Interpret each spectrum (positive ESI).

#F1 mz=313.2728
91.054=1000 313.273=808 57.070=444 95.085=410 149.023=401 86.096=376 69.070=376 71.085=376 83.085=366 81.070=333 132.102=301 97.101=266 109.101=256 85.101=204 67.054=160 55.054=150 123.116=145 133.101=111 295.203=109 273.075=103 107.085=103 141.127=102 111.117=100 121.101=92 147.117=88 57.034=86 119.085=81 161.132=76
Fragments with one fitting formula: 95.085 C7H11+, 91.054 C7H7+, 86.096 C5H12N+, 83.085 C6H11+, 81.070 C6H9+, 71.085 C5H11+, 69.070 C5H9+, 57.070 C4H9+. Commonly read as 91.054 (benzyl or tropylium), 86.096 (leucine or isoleucine immonium), though other structures fit. No formula scored well. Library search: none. It comes off at 7.0 min.

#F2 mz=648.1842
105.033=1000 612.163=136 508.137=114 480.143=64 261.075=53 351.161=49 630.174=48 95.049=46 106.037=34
Mass differences fit 2 H2O to 612.163. Formula candidates: C23H35N3NaO17+, score 0.11. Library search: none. It comes off at 7.0 min.

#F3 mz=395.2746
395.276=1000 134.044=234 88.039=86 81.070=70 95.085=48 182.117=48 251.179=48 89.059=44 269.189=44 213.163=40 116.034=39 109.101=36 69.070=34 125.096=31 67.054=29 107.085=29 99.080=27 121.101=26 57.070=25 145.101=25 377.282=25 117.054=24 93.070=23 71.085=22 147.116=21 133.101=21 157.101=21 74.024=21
Assigned ions: 213.163 C16H21+, 109.101 C8H13+, 95.085 C7H11+, 81.070 C6H9+. Tentative composition C21H40NaO5+. It comes off at 6.9 min.

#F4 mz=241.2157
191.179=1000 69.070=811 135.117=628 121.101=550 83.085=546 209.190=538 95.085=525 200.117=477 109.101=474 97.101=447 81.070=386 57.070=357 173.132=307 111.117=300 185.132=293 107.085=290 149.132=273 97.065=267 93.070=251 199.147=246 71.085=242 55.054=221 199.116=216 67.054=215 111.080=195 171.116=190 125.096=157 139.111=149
Mass differences fit CH4O to 209.190. Main product ions: 209.190 C14H25O+, 191.179 C14H23+, 83.085 C6H11+, 69.070 C5H9+. C15H29O2+; most likely C15H28O2 as [M+H]+. No structure assigned. Likely class: Fatty Acyls. It comes off at 7.0 min.

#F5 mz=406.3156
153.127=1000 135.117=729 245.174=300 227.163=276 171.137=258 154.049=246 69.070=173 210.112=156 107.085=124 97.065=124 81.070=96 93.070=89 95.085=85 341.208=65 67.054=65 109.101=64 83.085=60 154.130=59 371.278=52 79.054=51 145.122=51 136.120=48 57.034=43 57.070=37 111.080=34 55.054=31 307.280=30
Tentative composition C21H44NO6+. This ion alone may not settle the call. It comes off at 7.0 min.

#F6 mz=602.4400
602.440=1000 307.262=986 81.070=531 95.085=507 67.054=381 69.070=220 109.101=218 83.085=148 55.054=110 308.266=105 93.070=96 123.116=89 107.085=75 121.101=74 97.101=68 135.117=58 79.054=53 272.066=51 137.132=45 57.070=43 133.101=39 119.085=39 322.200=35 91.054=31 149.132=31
Tentative composition C36H60NO6+. This ion alone may not settle the call. It comes off at 7.0 min.

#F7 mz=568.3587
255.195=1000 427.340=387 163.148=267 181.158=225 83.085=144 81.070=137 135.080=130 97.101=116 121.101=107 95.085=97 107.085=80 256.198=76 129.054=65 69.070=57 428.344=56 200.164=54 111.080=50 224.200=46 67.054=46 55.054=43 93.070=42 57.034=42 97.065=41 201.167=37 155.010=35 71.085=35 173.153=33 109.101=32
Mass differences fit C2H8NO4P to 427.340. Formula candidates: C27H55NO9P+, score 0.67. Top candidate: [M+H]+ of C27H54NO9P. Under C27H55NO9P+: assigned ions: 427.340 C25H47O5+, 255.195 C15H27O3+, 181.158 C12H21O+, 163.148 C12H19+, 83.085 C6H11+, 81.070 C6H9+. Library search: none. It comes off at 6.8 min.

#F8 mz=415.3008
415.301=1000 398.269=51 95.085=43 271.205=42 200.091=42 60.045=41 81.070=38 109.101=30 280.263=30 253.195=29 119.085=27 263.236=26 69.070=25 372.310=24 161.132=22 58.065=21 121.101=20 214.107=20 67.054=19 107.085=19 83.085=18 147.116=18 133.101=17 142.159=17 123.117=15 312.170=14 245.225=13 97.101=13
Fragments with one fitting formula: 161.132 C12H17+, 119.085 C9H11+, 109.101 C8H13+, 95.085 C7H11+, 81.070 C6H9+, 69.070 C5H9+, 60.045 C2H6NO+, 58.065 C3H8N+. No formula scored well. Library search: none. It comes off at 6.9 min.

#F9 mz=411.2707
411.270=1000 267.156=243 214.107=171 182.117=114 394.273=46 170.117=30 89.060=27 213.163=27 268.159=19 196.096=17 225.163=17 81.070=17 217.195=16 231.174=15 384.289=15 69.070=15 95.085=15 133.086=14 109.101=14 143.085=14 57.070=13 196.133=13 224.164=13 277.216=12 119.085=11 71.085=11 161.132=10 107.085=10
The ion is C21H40NaO6+. This ion alone may not settle the call. It comes off at 7.0 min.

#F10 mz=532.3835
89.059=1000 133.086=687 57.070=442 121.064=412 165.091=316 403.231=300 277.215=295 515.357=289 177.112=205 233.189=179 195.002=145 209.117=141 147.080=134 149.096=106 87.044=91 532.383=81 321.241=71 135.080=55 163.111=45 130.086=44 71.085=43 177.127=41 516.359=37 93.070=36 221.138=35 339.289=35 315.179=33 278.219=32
Mass differences fit NH3 to 515.357. Fragment formulas: 165.091 C10H13O2+, 121.064 C8H9O+, 57.070 C4H9+. Likely CC(C)(C)CC(C)(C)c1ccc(OCCOCCOCCOCCOCCOCCOCCO)cc1 (C28H50O8, [M+NH4]+). Likely class: Benzene and substituted derivatives. It comes off at 6.9 min.
Possible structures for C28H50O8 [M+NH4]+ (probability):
- CC(C)(C)CC(C)(C)c1ccc(OCCOCCOCCOCCOCCOCCOCCO)cc1, p=0.74
- other, p=0.26

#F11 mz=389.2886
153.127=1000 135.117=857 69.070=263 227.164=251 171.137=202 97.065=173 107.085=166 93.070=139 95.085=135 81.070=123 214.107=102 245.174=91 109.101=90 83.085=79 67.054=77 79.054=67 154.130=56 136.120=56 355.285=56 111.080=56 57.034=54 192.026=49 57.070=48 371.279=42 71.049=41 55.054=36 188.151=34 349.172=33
Tentative composition C21H41O6+. It comes off at 7.0 min.

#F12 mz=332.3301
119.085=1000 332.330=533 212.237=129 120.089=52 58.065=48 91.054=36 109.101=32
Peaks explained: 212.237 C14H30N+, 119.085 C9H11+, 58.065 C3H8N+. [M]+ of C23H42N; probably dodecyl-[(4-ethylphenyl)methyl]-dimethylazanium, CCCCCCCCCCCC[N+](C)(C)Cc1ccc(CC)cc1 or a near isomer. Likely class: Benzene and substituted derivatives. It comes off at 7.0 min.
Possible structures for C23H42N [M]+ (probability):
- dodecyl-[(4-ethylphenyl)methyl]-dimethylazanium, CCCCCCCCCCCC[N+](C)(C)Cc1ccc(CC)cc1, p=0.71
- other, p=0.29

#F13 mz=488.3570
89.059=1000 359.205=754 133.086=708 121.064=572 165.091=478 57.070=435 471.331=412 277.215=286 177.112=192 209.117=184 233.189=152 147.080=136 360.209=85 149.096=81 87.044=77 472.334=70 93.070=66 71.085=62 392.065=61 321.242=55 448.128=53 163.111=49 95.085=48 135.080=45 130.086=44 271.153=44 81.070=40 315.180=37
Mass differences fit NH3 to 471.331. Fragments: 359.205 C18H31O7+, 165.091 C10H13O2+, 121.064 C8H9O+, 57.070 C4H9+. Likely CC(C)(C)CC(C)(C)c1ccc(OCCOCCOCCOCCOCCOCCO)cc1 (C26H46O7, [M+NH4]+). Likely class: Benzene and substituted derivatives. It comes off at 6.9 min.
Possible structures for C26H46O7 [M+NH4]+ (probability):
- CC(C)(C)CC(C)(C)c1ccc(OCCOCCOCCOCCOCCOCCO)cc1, p=0.78
- other, p=0.22

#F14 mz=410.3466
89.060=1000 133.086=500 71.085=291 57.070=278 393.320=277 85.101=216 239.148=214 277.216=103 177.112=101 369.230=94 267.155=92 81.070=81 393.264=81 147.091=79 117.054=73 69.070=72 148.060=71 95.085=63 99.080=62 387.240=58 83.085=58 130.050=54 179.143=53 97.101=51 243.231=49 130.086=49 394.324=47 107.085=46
Mass differences fit NH3 to 393.320. Fragments: 71.085 C5H11+, 57.070 C4H9+. [M+NH4]+ of C21H44O6; a weak lead is 2-[2-[2-[2-(2-undecoxyethoxy)ethoxy]ethoxy]ethoxy]ethanol, CCCCCCCCCCCOCCOCCOCCOCCOCCO or something close to it. Likely class: Organooxygen compounds. It comes off at 6.9 min.
Possible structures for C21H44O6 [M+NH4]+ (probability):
- 2-[2-[2-[2-(2-undecoxyethoxy)ethoxy]ethoxy]ethoxy]ethanol, CCCCCCCCCCCOCCOCCOCCOCCOCCO, p=0.54
- CC(C)CCCCCCCCOCCOCCOCCOCCOCCO, p=0.06
- CCCCCCCC(C)CCOCCOCCOCCOCCOCCO, p=0.05
- CCC(C)CCCCCCCOCCOCCOCCOCCOCCO, p=0.05
- other, p=0.30

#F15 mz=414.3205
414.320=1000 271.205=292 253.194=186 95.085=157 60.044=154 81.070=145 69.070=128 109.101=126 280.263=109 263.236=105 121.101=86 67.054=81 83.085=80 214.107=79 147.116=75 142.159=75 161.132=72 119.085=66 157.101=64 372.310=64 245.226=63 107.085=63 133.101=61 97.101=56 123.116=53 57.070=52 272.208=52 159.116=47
Mass differences fit C2H2O to 372.310. C23H44NO5+; most likely C23H43NO5 as [M+H]+. No structure assigned. A better scan would help confirm this. It comes off at 6.9 min.

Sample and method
Sample origin: Alternaria
MS platform: Q Exactive
Study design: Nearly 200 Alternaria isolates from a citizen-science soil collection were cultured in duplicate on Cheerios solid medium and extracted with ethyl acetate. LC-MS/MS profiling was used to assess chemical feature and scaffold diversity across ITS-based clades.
Extract: ethyl acetate
Method: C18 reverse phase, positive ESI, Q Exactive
Material: fungal culture extract
Time: 3 weeks
Project: Chemical and Genetic Fungal Diversity
